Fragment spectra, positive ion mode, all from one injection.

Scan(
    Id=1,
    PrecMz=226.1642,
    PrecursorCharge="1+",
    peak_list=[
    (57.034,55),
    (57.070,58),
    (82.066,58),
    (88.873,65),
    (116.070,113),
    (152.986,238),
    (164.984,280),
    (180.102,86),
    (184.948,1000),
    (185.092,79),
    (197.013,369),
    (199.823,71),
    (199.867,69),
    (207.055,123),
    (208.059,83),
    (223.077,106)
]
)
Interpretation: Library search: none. No formula scored well. Fragments with one fitting formula: 57.070 C4H9+. tR 59 s.

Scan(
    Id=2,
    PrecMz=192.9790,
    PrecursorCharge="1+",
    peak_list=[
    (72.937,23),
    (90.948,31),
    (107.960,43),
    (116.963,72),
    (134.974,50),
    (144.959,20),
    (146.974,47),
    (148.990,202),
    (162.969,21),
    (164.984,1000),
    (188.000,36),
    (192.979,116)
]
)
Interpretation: Likely inorganic or metal-containing ion. tR 59 s.

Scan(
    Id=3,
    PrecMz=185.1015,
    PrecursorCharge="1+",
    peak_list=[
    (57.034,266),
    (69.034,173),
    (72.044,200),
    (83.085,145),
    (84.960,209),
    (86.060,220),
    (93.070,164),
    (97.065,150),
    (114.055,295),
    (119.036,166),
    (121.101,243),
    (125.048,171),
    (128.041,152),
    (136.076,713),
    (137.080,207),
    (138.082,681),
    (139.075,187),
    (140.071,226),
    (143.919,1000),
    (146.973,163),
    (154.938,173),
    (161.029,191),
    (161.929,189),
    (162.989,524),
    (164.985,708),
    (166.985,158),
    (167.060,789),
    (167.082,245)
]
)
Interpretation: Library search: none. No formula scored well. Fragments with one fitting formula: 140.071 C7H10NO2+, 121.101 C9H13+, 114.055 C5H8NO2+, 97.065 C6H9O+, 86.060 C4H8NO+, 72.044 C3H6NO+, 69.034 C4H5O+, 57.034 C3H5O+. tR 59 s.

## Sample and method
Species: Hyaena hyaena
Acquired on: Q Exactive
Study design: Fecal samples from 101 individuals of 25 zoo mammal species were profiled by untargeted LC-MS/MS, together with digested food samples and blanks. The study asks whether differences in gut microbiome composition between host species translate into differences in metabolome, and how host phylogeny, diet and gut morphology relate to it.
Extract: 50% methanol
Method: LC-MS/MS, Q Exactive, DDA
Material: feces
Study: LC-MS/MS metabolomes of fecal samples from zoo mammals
